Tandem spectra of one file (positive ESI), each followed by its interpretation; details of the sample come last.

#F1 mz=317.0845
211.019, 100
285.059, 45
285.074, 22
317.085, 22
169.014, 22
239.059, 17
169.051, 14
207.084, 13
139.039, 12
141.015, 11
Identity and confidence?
Precursor loses CH4O to 285.059. RT = 6.4 min

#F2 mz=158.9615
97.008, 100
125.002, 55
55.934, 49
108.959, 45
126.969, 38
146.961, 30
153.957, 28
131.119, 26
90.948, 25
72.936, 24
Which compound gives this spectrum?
Reads as inorganic or metal-containing ion. RT = 6.4 min

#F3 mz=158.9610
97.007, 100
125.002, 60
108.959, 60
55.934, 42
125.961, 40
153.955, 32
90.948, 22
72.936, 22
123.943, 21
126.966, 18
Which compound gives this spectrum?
Reads as inorganic or metal-containing ion. RT = 6.5 min

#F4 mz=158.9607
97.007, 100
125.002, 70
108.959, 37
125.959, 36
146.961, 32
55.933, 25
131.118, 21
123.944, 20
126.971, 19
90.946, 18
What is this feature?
Reads as inorganic or metal-containing ion. RT = 6.5 min

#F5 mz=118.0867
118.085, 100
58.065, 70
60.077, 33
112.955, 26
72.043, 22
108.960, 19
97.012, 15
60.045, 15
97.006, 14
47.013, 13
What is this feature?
Ion formula C5H12NO2+; adduct and structure open. A better scan would help confirm this. RT = 6.5 min

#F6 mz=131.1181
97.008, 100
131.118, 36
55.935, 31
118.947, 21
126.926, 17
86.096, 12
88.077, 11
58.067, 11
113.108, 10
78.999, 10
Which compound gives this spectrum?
Ion formula probably C6H15N2O+. A better scan would help confirm this. Some main peaks are unassigned, so the spectrum may be mixed. RT = 6.5 min

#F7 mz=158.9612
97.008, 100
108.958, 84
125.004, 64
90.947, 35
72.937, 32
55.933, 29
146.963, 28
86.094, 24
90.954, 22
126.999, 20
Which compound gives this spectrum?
Reads as inorganic or metal-containing ion. A better scan would help confirm this. RT = 6.5 min

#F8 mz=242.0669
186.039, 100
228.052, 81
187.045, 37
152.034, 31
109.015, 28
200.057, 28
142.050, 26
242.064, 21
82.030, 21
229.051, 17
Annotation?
Precursor loses C2H2O to 200.057. By mass alone: 142.050 C6H8NO3+. RT = 6.6 min

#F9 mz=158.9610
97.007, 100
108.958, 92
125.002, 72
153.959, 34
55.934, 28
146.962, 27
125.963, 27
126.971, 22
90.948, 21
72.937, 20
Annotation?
Reads as inorganic or metal-containing ion. RT = 6.6 min

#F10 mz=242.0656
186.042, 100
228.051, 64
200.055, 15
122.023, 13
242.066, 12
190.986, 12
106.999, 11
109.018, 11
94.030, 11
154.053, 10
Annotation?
Ion formula probably C10H12NO6+. RT = 6.6 min

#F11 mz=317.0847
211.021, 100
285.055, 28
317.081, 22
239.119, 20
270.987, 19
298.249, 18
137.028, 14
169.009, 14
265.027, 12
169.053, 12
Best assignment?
No confident match or formula. RT = 6.6 min

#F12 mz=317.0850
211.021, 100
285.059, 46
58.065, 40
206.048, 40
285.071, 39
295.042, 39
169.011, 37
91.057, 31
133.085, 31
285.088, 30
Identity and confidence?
Precursor loses CH4O to 285.059. By mass alone: 58.065 C3H8N+. RT = 6.6 min

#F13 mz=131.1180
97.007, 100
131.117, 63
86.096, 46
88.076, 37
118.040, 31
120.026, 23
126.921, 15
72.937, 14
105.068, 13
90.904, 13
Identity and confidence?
Ion formula probably C6H15N2O+. A better scan would help confirm this. Some main peaks are unassigned, so the spectrum may be mixed. RT = 6.6 min

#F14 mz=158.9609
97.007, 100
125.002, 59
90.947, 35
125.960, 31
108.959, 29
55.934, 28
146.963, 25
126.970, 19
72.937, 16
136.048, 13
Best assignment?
Reads as inorganic or metal-containing ion. RT = 6.6 min

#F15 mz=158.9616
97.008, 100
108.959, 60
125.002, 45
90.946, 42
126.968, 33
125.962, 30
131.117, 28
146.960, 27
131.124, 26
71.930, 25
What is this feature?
Reads as inorganic or metal-containing ion. RT = 6.7 min

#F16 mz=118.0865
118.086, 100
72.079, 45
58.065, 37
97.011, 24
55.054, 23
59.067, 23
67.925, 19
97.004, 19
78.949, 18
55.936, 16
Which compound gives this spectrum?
Ion formula probably C5H12NO2+. RT = 6.7 min

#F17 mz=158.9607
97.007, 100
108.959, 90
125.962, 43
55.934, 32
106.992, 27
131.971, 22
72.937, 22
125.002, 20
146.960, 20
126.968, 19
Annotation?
Reads as inorganic or metal-containing ion. RT = 6.7 min

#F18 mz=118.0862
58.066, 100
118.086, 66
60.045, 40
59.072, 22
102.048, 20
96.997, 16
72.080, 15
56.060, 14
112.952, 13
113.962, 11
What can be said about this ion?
Candidate ion formulas, none certain: C5H12NO2+ (34% of fragment height). Precursor loses CH2O2 to 72.080, C2H4O2 to 58.066. By mass alone: 72.080 C4H10N+, 60.045 C2H6NO+, 58.066 C3H8N+. RT = 6.7 min

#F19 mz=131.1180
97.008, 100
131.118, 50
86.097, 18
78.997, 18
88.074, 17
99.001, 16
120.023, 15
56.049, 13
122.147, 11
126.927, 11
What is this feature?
Ion formula probably C6H15N2O+. Some main peaks are unassigned, so the spectrum may be mixed. RT = 6.7 min

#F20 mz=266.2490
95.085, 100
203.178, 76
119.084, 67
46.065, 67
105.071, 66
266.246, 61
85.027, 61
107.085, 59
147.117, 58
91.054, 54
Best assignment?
By mass alone: 107.085 C8H11+, 95.085 C7H11+, 46.065 C2H8N+. RT = 6.8 min

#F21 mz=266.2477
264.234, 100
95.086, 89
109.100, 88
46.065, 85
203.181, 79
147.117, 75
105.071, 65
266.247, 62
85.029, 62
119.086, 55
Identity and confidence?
By mass alone: 109.100 C8H13+, 95.086 C7H11+, 46.065 C2H8N+. RT = 6.8 min

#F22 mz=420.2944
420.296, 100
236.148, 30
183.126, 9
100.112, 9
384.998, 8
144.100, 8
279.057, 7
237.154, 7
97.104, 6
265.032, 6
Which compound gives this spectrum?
By mass alone: 100.112 C6H14N+. RT = 6.8 min

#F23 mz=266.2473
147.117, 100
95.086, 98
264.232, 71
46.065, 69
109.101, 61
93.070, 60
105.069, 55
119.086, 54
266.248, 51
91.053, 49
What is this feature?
Candidate ion formulas, none certain: C17H32NO+ (76% of fragment height). Assuming C17H32NO+: fragments: 119.086 C9H11+, 109.101 C8H13+, 105.069 C8H9+, 95.086 C7H11+, 93.070 C7H9+, 91.053 C7H7+, 46.065 C2H8N+. RT = 6.8 min

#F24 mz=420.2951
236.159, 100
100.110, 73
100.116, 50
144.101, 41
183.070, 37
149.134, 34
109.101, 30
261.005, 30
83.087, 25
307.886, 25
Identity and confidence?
By mass alone: 109.101 C8H13+. RT = 6.8 min

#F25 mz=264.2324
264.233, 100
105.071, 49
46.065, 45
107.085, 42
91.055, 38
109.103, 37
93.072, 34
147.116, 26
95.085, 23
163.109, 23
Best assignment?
Ion formula probably C17H30NO+. RT = 6.8 min

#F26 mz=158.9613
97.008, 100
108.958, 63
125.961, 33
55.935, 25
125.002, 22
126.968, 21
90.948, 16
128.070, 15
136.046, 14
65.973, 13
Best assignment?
Reads as inorganic or metal-containing ion. RT = 6.8 min

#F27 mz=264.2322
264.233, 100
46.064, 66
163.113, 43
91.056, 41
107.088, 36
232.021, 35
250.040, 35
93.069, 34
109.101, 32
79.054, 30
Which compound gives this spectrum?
Ion formula probably C17H30NO+. Some main peaks are unassigned, so the spectrum may be mixed. RT = 6.9 min

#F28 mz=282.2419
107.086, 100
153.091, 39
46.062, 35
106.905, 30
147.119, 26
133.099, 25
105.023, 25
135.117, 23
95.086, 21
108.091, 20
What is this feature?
Ion formula C17H32NO2+; adduct and structure open. Some main peaks are unassigned, so the spectrum may be mixed. RT = 6.9 min

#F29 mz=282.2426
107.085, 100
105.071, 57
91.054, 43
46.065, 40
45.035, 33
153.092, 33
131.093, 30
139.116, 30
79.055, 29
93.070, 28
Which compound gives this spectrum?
Ion formula C17H32NO2+; adduct and structure open. RT = 6.9 min

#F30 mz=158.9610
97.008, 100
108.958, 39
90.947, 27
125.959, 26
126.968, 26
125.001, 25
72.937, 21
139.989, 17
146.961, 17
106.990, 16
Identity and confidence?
Reads as inorganic or metal-containing ion. RT = 6.9 min

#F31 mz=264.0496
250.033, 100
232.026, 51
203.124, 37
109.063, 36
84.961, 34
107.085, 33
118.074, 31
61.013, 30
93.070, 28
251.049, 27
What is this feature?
Not annotated. RT = 6.9 min

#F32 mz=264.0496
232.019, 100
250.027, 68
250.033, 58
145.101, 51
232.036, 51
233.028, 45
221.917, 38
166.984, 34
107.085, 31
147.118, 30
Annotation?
Unassigned. RT = 6.9 min

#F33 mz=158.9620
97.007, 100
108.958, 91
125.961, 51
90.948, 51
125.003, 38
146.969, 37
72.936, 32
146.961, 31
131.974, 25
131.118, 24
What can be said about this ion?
Reads as inorganic or metal-containing ion. RT = 6.9 min

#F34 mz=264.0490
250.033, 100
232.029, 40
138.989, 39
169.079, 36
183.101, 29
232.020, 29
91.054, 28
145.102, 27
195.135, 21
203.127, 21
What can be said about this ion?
By mass alone: 91.054 C7H7+. RT = 6.9 min

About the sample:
Sample origin: Dictyotales
Instrument: UHPLC-ESI-MS qTof
Preparation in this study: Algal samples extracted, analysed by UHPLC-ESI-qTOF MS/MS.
Dataset: Dictyotales metabolomes and phylogeny project
Accession: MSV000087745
